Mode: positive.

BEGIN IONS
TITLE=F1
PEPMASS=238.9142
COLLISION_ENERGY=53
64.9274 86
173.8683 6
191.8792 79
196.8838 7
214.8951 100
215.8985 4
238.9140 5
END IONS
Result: Reads as inorganic or metal-containing ion. It comes off at 376 s.

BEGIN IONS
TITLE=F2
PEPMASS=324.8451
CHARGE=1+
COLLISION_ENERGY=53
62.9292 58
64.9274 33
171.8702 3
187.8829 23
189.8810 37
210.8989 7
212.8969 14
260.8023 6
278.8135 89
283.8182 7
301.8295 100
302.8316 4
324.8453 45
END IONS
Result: Reads as inorganic or metal-containing ion. It comes off at 376 s.

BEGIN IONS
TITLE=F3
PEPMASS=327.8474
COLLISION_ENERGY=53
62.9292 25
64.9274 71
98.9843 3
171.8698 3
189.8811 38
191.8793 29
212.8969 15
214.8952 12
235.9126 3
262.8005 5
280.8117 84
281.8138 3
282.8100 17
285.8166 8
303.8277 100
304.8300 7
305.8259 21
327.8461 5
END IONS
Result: Reads as inorganic or metal-containing ion. It comes off at 376 s.

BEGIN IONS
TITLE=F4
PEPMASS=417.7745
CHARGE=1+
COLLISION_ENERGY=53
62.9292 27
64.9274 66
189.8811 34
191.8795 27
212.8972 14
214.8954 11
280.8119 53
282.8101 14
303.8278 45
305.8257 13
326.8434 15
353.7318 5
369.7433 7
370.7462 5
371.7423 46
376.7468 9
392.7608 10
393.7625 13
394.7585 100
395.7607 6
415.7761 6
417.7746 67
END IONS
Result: Reads as inorganic or metal-containing ion. It comes off at 377 s.

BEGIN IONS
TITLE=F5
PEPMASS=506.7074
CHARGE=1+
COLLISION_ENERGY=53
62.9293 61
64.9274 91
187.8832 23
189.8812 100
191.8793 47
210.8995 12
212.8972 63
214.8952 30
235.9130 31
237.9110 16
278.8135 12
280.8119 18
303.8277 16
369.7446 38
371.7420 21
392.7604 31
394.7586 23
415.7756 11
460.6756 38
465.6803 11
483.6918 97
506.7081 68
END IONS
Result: Reads as inorganic or metal-containing ion. It comes off at 377 s.

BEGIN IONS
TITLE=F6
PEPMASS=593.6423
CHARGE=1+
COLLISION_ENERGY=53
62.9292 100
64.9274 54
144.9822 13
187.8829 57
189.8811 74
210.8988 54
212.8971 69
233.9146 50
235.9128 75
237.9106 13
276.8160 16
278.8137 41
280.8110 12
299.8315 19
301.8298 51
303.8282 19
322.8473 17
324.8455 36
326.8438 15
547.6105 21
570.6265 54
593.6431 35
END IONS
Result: Reads as inorganic or metal-containing ion. It comes off at 378 s.

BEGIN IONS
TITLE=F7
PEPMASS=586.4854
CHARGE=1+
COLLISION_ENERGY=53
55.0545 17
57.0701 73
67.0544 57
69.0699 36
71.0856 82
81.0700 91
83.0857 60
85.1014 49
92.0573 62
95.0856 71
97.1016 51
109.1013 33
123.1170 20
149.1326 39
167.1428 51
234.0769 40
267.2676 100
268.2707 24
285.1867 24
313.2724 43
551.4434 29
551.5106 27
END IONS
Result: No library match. Formula: undetermined. Small ions: 167.1428 C11H19O+, 149.1326 C11H17+, 123.1170 C9H15+, 109.1013 C8H13+, 97.1016 C7H13+, 95.0856 C7H11+, 85.1014 C6H13+, 83.0857 C6H11+, 81.0700 C6H9+, 71.0856 C5H11+, 69.0699 C5H9+, 67.0544 C5H7+, 57.0701 C4H9+, 55.0545 C4H7+. It comes off at 378 s.

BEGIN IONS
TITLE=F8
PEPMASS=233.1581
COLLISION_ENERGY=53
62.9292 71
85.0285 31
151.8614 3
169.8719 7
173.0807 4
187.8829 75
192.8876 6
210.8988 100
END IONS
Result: The ion is C11H22NO4+. What was isolated is the M+1 isotope of that ion. The spectrum may be mixed. It comes off at 380 s.

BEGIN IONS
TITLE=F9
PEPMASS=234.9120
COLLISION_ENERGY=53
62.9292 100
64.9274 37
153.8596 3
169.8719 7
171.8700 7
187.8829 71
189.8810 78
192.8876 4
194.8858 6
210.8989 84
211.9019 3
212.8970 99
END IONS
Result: Reads as inorganic or metal-containing ion. The spectrum may be mixed. It comes off at 380 s.

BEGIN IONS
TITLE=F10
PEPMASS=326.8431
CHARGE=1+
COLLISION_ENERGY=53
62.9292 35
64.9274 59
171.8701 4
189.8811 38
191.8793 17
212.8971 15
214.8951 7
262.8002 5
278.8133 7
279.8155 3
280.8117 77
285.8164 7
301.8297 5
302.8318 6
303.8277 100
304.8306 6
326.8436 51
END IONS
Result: Reads as inorganic or metal-containing ion. It comes off at 381 s.

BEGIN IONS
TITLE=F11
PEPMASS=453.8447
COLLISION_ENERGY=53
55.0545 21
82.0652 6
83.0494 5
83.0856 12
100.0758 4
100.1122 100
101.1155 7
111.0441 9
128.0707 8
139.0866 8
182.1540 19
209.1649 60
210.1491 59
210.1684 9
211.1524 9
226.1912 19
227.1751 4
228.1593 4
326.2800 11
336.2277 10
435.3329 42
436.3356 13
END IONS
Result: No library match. Formula: undetermined. Small ions: 139.0866 C7H11N2O+, 128.0707 C6H10NO2+, 111.0441 C6H7O2+, 100.1122 C6H14N+, 83.0856 C6H11+, 82.0652 C5H8N+, 55.0545 C4H7+. The spectrum may be mixed. It comes off at 382 s.

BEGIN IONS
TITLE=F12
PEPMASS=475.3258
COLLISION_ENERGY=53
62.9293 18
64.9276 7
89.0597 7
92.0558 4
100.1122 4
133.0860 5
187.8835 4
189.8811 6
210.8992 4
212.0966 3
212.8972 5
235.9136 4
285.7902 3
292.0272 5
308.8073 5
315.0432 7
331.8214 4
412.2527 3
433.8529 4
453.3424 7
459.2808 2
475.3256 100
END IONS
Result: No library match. Formula: undetermined. Small ions: 133.0860 C6H13O3+, 100.1122 C6H14N+, 89.0597 C4H9O2+. Commonly read as 133.0860 (polyethylene glycol unit), 89.0597 (polyethylene glycol unit), though other structures fit. It comes off at 382 s.

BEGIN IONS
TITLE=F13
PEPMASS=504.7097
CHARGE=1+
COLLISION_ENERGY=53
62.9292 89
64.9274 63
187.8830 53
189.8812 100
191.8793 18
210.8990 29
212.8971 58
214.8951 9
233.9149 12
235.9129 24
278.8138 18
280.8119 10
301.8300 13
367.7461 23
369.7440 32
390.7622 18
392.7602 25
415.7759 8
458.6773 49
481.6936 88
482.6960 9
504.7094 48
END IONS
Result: Reads as inorganic or metal-containing ion. It comes off at 382 s.

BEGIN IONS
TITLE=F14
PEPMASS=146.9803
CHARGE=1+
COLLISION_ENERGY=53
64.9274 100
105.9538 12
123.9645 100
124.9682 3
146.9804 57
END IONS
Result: Reads as inorganic or metal-containing ion. It comes off at 383 s.

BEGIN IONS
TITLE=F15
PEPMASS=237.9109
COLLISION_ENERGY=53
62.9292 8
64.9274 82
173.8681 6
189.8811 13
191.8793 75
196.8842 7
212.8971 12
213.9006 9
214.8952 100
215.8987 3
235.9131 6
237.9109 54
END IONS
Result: Reads as inorganic or metal-containing ion. It comes off at 384 s.

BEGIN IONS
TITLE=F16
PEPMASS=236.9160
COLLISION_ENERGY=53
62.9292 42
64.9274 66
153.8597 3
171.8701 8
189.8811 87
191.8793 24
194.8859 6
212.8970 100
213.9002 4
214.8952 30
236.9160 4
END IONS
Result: Reads as inorganic or metal-containing ion. It comes off at 384 s.

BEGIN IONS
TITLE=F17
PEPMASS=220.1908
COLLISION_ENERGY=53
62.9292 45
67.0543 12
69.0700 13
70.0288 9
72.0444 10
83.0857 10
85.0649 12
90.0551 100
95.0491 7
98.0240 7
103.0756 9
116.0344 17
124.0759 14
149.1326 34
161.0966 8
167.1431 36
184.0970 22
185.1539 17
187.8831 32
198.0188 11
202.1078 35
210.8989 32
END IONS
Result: Ion formula probably C11H26NO3+. The spectrum may be mixed. It comes off at 384 s.
Peaks:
67.0543 C5H7+
69.0700 C5H9+
83.0857 C6H11+
85.0649 C5H9O+
95.0491 C6H7O+
103.0756 C5H11O2+
149.1326 C11H17+
167.1431 C11H19O+
185.1539 C11H21O2+

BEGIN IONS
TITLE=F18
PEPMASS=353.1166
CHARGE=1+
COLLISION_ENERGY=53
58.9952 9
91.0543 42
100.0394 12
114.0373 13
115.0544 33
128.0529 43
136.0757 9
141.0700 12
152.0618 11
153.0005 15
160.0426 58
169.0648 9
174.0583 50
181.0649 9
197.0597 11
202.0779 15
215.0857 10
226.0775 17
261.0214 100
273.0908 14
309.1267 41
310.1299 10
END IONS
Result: C16H21N2O5S+; most likely C16H20N2O5S as [M+H]+. No structure assigned. It comes off at 385 s.
Peaks:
58.9952 C2H3S+
91.0543 C7H7+
100.0394 C4H6NO2+
114.0373 C5H8NS+
115.0544 C9H7+
128.0529 C6H10NS+
136.0757 C8H10NO+
141.0700 C11H9+
153.0005 C7H5O2S+
160.0426 C6H10NO2S+
174.0583 C7H12NO2S+
215.0857 C9H15N2O2S+
226.0775 C10H14N2O2S+•
261.0214 C13H9O4S+
273.0908 C11H17N2O4S+
309.1267 C15H21N2O3S+
Possible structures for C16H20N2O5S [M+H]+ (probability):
Benzylpenicilloic acid, CC1(C)SC(C(NC(=O)Cc2ccccc2)C(=O)O)NC1C(=O)O, p=0.47
CC1(C)C(C(=O)O)N2C(=O)C(NC(=O)Cc3ccccc3)C2[SH]1O, p=0.13
CC1(C)SCC(NC(=O)OCc2ccccc2)C(=O)NC1C(=O)O, p=0.04
other, p=0.36

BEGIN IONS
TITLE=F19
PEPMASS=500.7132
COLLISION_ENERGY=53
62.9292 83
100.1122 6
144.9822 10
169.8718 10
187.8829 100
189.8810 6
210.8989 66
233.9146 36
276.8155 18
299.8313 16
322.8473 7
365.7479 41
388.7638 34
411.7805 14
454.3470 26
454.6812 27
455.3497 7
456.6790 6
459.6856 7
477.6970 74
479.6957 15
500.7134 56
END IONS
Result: Reads as inorganic or metal-containing ion. It comes off at 386 s.

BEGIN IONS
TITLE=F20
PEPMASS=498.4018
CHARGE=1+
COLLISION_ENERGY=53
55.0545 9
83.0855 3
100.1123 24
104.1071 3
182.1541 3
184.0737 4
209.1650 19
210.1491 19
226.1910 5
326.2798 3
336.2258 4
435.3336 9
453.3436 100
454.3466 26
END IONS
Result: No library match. Formula: undetermined. Neutral losses: C2H7N to 453.3436. Small ions: 100.1123 C6H14N+, 55.0545 C4H7+. It comes off at 386 s.

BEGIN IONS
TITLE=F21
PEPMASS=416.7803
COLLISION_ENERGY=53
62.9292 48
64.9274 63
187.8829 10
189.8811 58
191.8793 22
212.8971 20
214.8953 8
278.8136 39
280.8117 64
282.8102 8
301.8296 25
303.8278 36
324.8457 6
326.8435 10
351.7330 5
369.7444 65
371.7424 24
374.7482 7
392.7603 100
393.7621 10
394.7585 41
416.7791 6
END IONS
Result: Reads as inorganic or metal-containing ion. It comes off at 386 s.

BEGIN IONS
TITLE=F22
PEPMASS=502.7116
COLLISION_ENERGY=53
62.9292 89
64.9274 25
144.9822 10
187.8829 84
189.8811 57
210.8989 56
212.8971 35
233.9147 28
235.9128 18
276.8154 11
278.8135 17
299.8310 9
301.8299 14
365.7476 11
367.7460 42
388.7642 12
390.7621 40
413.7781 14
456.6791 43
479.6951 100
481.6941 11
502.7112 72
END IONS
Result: Reads as inorganic or metal-containing ion. It comes off at 387 s.

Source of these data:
Acquired on: Thermo Q Exactive Orbitrap
Run type: pooled QC
Method: MS/MS positive mode
This injection: chromatography: HILIC; SeQuant ZIC-pHILIC (150 x 4.2 mm, 5 um); material: Cultured cells
Title: Chemoresistant Cancer Cell Lines are Characterized by Migratory, Amino Acid Metabolism, Protein Catabolism and IFN1 Signalling Perturbations
